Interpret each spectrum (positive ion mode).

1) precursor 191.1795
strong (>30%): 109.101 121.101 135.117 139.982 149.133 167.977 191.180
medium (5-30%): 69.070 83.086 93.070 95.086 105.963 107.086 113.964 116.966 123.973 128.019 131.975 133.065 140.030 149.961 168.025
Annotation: Best ion formula, uncertain: C14H23+. Retention 11.7 min.

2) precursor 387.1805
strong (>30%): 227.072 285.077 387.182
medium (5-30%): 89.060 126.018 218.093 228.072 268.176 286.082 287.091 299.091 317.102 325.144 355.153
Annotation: C22H27O6+; most likely C22H26O6 as [M+H]+. No structure assigned. Retention 11.8 min.
Ranked candidates for C22H26O6 [M+H]+: (+)Gomisin-M2, COc1cc2c(c(OC)c1OC)-c1c(cc3c(c1O)OCO3)CC(C)C(C)C2 0.13 | COc1c(O)cc2c(c1OC)CC(C)C(C)Cc1cc3c(c(OC)c1-2)OCO3 0.12 | Schisanhenol B, COc1cc2c(c(O)c1OC)-c1c(cc3c(c1OC)OCO3)CC(C)C(C)C2 0.11 | Gomisin L2, COc1c(O)cc2c(c1OC)-c1c(cc3c(c1OC)OCO3)CC(C)C(C)C2 0.09 | COc1cc2c(c(OC)c1OC)-c1c(cc3c(c1OC)OCO3)CC(C)C2C 0.09 | other 0.46
Fragment ions: 387.182 = C22H27O6+ precursor | 355.153 = C21H23O5+ (CH4O lost) | 325.144 = C20H21O4+ (C2H6O2 lost) | 317.102 = C17H17O6+ (C5H10 lost) | 299.091 = C17H15O5+ (C5H12O lost) | 287.091 = C16H15O5+ | 285.077 = C16H13O5+ | 218.093 = C13H14O3+•

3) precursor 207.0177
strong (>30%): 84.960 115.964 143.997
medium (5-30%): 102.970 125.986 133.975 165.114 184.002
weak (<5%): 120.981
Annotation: Likely inorganic or metal-containing ion. Retention 12.2 min.

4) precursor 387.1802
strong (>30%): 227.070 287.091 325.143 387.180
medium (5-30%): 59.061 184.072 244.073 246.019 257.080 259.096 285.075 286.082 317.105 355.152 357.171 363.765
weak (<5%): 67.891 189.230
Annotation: Tentatively (+)Gomisin-M2, COc1cc2c(c(OC)c1OC)-c1c(cc3c(c1O)OCO3)CC(C)C(C)C2 or a related isomer (C22H26O6, [M+H]+). Retention 12.3 min.
Ranked candidates for C22H26O6 [M+H]+: Gomisin L2, COc1c(O)cc2c(c1OC)-c1c(cc3c(c1OC)OCO3)CC(C)C(C)C2 0.18 | (+)Gomisin-M2, COc1cc2c(c(OC)c1OC)-c1c(cc3c(c1O)OCO3)CC(C)C(C)C2 0.10 | Schisanhenol B, COc1cc2c(c(O)c1OC)-c1c(cc3c(c1OC)OCO3)CC(C)C(C)C2 0.08 | other 0.64
Fragment ions: 387.180 = C22H27O6+ precursor | 357.171 = C21H25O5+ (CH2O lost) | 325.143 = C20H21O4+ (C2H6O2 lost) | 287.091 = C16H15O5+ | 285.075 = C16H13O5+ | 259.096 = C15H15O4+ | 257.080 = C15H13O4+ | 244.073 = C14H12O4+• | 227.070 = C14H11O3+ | 184.072 = C9H12O4+•

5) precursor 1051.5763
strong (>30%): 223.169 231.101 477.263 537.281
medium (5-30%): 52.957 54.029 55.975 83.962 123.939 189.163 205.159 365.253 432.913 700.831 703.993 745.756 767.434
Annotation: C60H84NaO14+; most likely C30H42O7 as [2M+Na]+. No structure assigned. This ion alone may not settle the call. Retention 12.4 min.
Fragment ions: 365.253 = C18H37O7+ | 231.101 = C14H15O3+ | 223.169 = C14H23O2+ | 205.159 = C14H21O+ | 189.163 = C14H21+

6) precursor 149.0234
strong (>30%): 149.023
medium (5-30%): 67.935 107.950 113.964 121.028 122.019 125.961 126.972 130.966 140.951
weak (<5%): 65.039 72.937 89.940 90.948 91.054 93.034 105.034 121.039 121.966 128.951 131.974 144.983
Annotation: Ion formula C8H5O3+; adduct and structure open. Retention 12.6 min.

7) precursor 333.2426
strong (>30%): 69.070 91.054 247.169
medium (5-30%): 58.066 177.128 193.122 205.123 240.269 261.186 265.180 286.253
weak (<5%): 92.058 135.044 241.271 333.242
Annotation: C21H33O3+; most likely C21H32O3 as [M+H]+. No structure assigned. Retention 12.6 min.
Fragment ions: 333.242 = C21H33O3+ precursor | 265.180 = C16H25O3+ (C5H8 lost) | 261.186 = C17H25O2+ (C4H8O lost) | 247.169 = C16H23O2+ (C5H10O lost) | 205.123 = C13H17O2+ | 193.122 = C12H17O2+ | 177.128 = C12H17O+ | 135.044 = C8H7O2+ | 91.054 = C7H7+ | 69.070 = C5H9+

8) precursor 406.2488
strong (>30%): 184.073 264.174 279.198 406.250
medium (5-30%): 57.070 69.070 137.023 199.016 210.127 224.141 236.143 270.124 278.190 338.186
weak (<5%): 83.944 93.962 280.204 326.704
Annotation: Neutral losses: C5H8 to 338.186. Small ions: 69.070 C5H9+, 57.070 C4H9+. Retention 12.7 min.

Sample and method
Mass spectrometer: Q-Exactive plus
Material: NIH standard mixture
Dose: concentration level 2
Run type: standard
Method: MS1 resolution 35K, TOP4
Data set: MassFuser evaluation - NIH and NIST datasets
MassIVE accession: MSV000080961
